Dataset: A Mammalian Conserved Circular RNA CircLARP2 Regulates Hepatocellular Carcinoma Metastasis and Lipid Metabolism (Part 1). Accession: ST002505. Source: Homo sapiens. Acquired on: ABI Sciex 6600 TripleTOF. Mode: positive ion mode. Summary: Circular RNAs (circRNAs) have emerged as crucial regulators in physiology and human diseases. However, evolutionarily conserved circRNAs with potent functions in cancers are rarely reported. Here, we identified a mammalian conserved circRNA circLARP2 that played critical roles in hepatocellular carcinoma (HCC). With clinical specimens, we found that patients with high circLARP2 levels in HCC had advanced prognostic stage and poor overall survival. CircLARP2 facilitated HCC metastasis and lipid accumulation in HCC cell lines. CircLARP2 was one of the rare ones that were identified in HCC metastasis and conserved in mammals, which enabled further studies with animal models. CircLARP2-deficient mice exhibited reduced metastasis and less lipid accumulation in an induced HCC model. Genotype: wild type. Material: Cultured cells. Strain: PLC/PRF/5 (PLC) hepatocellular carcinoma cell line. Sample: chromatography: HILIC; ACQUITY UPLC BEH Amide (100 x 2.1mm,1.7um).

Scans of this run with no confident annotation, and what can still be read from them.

dict(spectrum_id=1, pepmass=851.7078, rt_s=1021, energy=25, charge_state="1+", msms=[(851.707,100.0,"C53H96NaO6+ (precursor)"),(597.484,5.0,"C37H66NaO4+"),(569.453,3.9,"C35H62NaO4+"),(595.469,3.5,"C37H64NaO4+"),(571.467,3.4),(575.502,3.2),(549.487,2.3),(547.472,2.0,"C35H63O4+"),(573.485,1.8,"C35H66NaO4+"),(81.070,1.4,"C6H9+")])
Ion C53H96NaO6+, likely [M+Na]+ of C53H96O6; structure open. Likely class: Glycerolipids. This scan alone may not settle the call. Confidence 0.88.

dict(spectrum_id=2, pepmass=1051.9114, rt_s=1022, energy=25, charge_state="1+", msms=[(184.073,100.0,"C5H15NO4P+"),(86.097,4.0),(125.000,2.1)])
Ion C63H124N2O7P+, likely [M+NH4]+ of C63H120NO7P; structure open. Confidence 0.72.
Ranked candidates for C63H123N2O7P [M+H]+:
6% CCCCCCCCC=CCCCCCCCCCCCCCC(=O)OC(C=CCCCCCCCCCCCCC)C(COP(=O)([O-])OCC[N+](C)(C)C)NC(=O)CCCCCCCCCCCCCCC
4% CCCCCCCCC=CCCCCCCCCCCCC(=O)OC(C=CCCCCCCCCCCCCC)C(COP(=O)([O-])OCC[N+](C)(C)C)NC(=O)CCCCCCCCCCCCCCCCC
90% not listed

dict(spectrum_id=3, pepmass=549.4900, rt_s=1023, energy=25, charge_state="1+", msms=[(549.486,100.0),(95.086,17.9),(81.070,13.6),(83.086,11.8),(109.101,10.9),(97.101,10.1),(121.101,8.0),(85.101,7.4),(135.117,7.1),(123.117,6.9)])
Small ions: 135.117 C10H15+, 123.117 C9H15+, 121.101 C9H13+, 109.101 C8H13+, 97.101 C7H13+, 95.086 C7H11+, 85.101 C6H13+, 83.086 C6H11+, 81.070 C6H9+.

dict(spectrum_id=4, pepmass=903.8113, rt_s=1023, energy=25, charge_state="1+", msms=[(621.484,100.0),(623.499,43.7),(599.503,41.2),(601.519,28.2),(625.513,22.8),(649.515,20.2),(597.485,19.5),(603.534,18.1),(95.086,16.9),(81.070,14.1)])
Small ions: 95.086 C7H11+, 81.070 C6H9+. The spectrum may be mixed.

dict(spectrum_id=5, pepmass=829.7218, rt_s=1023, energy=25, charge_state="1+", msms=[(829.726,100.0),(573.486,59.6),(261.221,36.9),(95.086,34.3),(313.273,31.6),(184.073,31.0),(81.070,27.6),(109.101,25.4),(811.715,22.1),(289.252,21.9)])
Mass differences fit H2O to 811.715. Small ions: 109.101 C8H13+, 95.086 C7H11+, 81.070 C6H9+.

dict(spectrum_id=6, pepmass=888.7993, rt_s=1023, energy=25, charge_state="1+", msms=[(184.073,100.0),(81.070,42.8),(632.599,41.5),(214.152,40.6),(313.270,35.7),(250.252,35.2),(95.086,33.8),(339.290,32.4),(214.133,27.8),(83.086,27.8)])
Small ions: 95.086 C7H11+, 83.086 C6H11+.

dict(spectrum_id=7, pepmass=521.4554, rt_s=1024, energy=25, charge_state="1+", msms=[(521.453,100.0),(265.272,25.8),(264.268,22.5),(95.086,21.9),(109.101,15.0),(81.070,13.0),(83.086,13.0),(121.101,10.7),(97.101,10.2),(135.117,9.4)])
Small ions: 135.117 C10H15+, 121.101 C9H13+, 109.101 C8H13+, 97.101 C7H13+, 95.086 C7H11+, 83.086 C6H11+, 81.070 C6H9+.

dict(spectrum_id=8, pepmass=495.4403, rt_s=1025, energy=25, charge_state="1+", msms=[(495.440,100.0,"C31H59O4+ (precursor)"),(95.086,25.4,"C7H11+"),(109.101,18.8,"C8H13+"),(85.102,14.7,"C6H13+"),(439.202,14.3),(81.070,11.1,"C6H9+"),(183.174,10.5,"C12H23O+"),(211.205,9.4,"C14H27O+"),(83.086,9.0,"C6H11+"),(383.140,8.5)])
Ion formula C31H59O4+; adduct and structure open. Likely class: Glycerolipids. Confidence 0.98.
